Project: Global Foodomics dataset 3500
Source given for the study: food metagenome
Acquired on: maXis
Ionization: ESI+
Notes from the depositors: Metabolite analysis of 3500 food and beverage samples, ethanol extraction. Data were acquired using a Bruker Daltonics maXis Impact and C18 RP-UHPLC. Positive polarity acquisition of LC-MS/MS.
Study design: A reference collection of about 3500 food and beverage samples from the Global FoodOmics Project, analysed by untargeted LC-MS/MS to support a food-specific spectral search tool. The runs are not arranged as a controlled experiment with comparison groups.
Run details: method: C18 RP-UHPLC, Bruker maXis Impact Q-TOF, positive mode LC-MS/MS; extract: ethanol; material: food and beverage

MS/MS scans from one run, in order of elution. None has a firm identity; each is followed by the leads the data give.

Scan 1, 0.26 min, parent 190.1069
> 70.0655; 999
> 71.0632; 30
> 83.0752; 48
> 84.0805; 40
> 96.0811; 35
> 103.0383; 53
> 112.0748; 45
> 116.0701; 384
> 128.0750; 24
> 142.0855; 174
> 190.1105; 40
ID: Fragments: 142.0855 C7H12NO2+, 116.0701 C5H10NO2+, 103.0383 C4H7O3+, 70.0655 C4H8N+. Tentative composition C8H16NO4+.

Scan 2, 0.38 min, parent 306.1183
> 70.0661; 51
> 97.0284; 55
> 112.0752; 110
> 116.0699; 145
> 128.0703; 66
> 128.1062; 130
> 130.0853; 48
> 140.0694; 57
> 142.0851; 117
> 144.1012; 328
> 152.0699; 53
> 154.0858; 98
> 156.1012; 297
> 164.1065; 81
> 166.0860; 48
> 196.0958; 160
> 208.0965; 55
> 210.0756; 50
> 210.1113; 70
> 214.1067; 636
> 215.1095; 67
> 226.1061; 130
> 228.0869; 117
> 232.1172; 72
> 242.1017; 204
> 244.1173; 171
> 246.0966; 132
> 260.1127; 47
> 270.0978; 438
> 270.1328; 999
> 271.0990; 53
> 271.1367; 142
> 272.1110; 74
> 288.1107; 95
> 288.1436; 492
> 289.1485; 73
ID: Mass differences fit 2 H2O to 270.0978, C2H4O2 to 246.0966, CH2O2 + H2O to 242.1017. Main product ions: 270.0978 C12H16NO6+, 244.1173 C11H18NO5+, 242.1017 C11H16NO5+, 214.1067 C10H16NO4+, 156.1012 C8H14NO2+, 144.1012 C7H14NO2+. Likely formula C12H19NO8 ([M+H]+, ion C12H20NO8+).

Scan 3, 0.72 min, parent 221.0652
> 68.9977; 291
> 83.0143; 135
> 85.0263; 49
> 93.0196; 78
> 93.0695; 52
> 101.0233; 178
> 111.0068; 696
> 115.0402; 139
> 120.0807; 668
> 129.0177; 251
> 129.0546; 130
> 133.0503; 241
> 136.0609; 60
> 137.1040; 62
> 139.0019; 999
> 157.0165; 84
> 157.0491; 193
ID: Mass differences fit CH2O2 + H2O to 157.0491. By mass alone: 129.0546 C6H9O3+, 101.0233 C4H5O3+.

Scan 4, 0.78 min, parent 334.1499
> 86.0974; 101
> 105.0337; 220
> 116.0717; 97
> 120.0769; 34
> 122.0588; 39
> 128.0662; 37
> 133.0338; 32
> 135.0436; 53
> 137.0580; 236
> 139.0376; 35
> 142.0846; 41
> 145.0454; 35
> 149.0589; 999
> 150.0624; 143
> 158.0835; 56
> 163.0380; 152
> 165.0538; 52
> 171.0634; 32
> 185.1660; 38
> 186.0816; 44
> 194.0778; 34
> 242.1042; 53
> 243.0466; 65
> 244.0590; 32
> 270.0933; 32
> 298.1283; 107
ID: Mass differences fit 2 H2O to 298.1283. [M+NH4]+ of C14H20O8; probably 2-Hydroxy-4-(2-hydroxyethyl)phenyl-beta-D-glucopyranoside, OCCc1ccc(OC2OC(CO)C(O)C(O)C2O)c(O)c1 or a near isomer. Likely class: Organooxygen compounds. A better scan would help confirm this.

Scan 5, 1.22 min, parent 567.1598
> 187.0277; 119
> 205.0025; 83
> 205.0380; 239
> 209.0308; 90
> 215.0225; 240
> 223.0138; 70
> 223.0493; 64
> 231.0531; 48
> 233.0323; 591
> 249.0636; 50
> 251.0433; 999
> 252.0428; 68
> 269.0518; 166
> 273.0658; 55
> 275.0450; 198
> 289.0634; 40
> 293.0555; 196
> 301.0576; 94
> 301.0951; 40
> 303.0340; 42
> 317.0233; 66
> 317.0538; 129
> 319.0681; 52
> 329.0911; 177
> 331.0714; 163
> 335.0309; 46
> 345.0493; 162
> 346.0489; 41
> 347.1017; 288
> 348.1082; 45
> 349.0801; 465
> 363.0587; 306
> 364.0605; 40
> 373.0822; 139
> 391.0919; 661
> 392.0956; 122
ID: Formula candidates: C28H27N2O11+ (score 0.11, explains 100%).

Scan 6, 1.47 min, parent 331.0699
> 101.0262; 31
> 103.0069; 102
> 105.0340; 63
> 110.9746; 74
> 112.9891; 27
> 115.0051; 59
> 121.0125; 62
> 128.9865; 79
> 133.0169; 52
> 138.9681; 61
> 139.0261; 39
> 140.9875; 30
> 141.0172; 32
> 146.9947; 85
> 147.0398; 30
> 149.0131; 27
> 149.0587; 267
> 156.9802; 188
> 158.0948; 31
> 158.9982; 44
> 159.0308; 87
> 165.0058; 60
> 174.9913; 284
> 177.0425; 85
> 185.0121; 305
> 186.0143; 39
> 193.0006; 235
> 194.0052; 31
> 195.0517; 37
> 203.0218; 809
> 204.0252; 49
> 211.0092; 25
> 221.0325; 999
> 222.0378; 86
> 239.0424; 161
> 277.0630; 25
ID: Probably not a sample metabolite as such: calcium adduct ion, CaC12H19O8+.

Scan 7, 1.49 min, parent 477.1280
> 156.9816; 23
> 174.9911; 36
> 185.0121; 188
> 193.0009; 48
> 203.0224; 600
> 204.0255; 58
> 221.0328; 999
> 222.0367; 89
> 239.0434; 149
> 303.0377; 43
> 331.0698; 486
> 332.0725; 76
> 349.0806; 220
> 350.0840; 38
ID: Reads as metal adduct ion.

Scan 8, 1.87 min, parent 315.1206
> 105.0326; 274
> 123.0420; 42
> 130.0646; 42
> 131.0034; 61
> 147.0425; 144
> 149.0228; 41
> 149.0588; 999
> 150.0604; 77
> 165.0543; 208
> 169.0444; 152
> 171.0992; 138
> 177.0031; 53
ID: Tentative composition C16H20NaO5+. Another ion of the same compound would help confirm this.

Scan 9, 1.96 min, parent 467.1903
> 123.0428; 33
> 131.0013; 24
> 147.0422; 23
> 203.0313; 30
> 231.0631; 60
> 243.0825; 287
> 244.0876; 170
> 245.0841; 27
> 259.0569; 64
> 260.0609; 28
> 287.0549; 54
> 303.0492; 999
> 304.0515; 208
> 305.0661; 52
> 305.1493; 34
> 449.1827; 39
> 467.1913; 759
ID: Formula candidates: C22H26F3N4O4+ (score 0.16, explains 96%).

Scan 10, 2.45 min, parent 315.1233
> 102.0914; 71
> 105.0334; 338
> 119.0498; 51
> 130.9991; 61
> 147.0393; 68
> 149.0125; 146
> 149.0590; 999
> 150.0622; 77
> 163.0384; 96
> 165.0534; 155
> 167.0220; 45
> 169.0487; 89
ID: Fragments: 165.0534 C9H9O3+, 149.0590 C9H9O2+, 105.0334 C7H5O+. [M+H]+ of C18H18O5; probably Diethylene glycol dibenzoate, O=C(OCCOCCOC(=O)c1ccccc1)c1ccccc1 or a near isomer.
Structure candidates for C18H18O5 [M+H]+, most likely first: Diethylene glycol dibenzoate, O=C(OCCOCCOC(=O)c1ccccc1)c1ccccc1: 0.42; something else: 0.58

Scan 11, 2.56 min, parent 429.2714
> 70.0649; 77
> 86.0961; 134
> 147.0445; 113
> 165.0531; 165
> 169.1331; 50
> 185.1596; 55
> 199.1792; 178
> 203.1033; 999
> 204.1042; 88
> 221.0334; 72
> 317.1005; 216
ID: Main product ions: 199.1792 C11H23N2O+, 86.0961 C5H12N+. Likely formula C20H36N4O6 ([M+H]+, ion C20H37N4O6+).

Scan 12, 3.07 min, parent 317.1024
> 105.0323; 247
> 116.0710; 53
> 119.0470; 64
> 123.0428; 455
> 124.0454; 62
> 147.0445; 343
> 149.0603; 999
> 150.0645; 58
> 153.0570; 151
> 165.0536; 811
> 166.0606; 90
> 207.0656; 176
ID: Likely formula C17H16O6 ([M+H]+, ion C17H17O6+). A better scan would help confirm this.

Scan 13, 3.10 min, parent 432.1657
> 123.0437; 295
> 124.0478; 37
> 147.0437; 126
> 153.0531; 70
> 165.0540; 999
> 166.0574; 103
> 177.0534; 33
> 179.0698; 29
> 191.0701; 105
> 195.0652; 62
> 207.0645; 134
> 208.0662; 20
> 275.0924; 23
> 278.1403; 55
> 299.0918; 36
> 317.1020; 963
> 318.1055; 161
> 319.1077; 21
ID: Tentative composition C22H26NO8+.

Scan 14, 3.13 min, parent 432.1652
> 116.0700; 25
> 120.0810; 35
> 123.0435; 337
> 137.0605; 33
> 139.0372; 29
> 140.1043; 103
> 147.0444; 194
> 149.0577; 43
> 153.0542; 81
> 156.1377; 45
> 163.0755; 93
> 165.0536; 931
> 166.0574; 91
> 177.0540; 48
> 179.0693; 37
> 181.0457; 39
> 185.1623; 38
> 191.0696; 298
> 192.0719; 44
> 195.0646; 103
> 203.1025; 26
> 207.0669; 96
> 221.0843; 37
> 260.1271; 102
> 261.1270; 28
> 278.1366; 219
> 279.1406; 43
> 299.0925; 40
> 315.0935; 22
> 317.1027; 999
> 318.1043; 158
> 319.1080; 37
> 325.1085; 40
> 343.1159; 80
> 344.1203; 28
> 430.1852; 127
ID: Tentative composition C22H26NO8+.

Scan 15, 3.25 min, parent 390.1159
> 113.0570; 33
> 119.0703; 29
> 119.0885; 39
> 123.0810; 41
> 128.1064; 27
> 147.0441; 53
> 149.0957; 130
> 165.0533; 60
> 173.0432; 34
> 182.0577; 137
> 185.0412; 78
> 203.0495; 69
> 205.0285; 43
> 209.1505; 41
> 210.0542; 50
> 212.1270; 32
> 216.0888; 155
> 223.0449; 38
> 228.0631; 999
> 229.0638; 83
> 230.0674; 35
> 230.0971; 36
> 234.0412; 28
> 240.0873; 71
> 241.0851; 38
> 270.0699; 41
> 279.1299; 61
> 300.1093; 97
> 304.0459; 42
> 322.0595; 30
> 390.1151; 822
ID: Mass differences fit C6H10O5 to 228.0631. Likely formula C17H21NO8 ([M+Na]+, ion C17H21NNaO8+). Likely class: Indoles and derivatives.
Structure candidates for C17H21NO8 [M+Na]+, most likely first: O=C(O)C(Cc1c[nH]c2ccccc12)OC1OC(CO)C(O)C(O)C1O (in silico): 0.15; something else: 0.85
